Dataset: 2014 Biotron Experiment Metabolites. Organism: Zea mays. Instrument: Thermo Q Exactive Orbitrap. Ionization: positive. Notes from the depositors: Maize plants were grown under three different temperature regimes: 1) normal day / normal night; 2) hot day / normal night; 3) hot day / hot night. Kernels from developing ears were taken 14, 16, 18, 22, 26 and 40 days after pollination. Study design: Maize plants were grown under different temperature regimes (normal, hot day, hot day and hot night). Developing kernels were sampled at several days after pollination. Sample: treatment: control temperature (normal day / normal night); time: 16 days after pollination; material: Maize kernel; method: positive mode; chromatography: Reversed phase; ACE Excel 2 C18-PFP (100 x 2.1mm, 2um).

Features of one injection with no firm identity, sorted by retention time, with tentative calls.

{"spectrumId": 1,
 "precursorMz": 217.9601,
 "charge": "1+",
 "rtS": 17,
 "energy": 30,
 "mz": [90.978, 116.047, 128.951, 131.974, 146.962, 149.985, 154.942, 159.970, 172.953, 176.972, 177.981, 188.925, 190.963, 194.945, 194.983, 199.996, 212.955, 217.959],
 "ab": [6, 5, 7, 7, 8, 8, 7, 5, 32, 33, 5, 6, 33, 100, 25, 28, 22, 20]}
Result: Reads as inorganic or metal-containing ion. Confidence 0.80.

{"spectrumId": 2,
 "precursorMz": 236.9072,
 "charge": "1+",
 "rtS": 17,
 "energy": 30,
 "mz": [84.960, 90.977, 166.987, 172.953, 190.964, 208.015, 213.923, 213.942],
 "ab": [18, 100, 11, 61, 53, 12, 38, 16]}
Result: Reads as inorganic or metal-containing ion. Confidence 0.80.

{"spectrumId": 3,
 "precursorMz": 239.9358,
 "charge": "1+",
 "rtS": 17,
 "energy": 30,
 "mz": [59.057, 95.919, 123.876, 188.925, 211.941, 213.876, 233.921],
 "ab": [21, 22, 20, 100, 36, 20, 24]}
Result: Reads as inorganic or metal-containing ion. Confidence 0.65.

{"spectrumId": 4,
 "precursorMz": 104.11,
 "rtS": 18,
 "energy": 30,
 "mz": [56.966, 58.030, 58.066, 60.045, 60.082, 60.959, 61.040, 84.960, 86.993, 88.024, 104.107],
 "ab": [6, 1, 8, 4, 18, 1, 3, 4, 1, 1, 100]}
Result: No confident match or formula.

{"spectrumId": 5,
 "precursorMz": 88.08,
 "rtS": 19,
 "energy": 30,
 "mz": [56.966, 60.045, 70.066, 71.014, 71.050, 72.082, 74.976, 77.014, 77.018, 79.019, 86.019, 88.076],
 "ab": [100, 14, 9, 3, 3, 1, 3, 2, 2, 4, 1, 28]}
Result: Unassigned.

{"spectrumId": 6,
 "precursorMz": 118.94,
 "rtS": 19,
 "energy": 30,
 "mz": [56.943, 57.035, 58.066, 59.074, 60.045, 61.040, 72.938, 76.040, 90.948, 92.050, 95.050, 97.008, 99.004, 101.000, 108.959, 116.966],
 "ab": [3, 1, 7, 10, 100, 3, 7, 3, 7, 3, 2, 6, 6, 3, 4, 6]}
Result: No annotation.

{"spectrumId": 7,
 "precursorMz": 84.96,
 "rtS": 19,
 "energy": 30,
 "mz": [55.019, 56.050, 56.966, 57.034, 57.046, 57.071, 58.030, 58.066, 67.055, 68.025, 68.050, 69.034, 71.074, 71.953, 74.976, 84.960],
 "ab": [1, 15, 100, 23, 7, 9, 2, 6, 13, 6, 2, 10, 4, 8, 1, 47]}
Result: No annotation. The spectrum may be mixed.

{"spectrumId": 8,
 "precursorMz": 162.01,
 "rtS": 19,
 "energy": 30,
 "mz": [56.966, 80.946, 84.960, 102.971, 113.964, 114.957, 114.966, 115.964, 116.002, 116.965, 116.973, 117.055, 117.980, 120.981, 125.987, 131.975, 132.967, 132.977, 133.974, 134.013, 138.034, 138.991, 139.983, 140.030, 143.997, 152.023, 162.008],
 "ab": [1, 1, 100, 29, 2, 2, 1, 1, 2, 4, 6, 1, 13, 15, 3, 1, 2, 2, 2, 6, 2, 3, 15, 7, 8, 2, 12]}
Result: Reads as inorganic or metal-containing ion. Confidence 0.80.
